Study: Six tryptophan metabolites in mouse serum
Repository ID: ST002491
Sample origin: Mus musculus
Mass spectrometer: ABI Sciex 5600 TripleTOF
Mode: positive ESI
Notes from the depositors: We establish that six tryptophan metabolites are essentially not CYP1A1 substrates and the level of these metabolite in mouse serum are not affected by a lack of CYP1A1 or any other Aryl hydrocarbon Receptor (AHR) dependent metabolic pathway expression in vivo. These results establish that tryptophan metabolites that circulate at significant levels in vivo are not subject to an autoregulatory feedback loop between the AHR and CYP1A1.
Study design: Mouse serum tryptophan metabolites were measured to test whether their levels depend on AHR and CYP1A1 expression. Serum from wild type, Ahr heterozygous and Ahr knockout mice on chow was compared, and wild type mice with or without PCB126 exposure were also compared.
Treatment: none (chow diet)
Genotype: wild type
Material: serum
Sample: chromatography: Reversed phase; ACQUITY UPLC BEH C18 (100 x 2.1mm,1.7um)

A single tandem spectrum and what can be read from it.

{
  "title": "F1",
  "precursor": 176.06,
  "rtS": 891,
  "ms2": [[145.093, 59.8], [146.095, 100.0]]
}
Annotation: Likely inorganic or metal-containing ion. A better scan would help confirm this. Confidence 0.78.
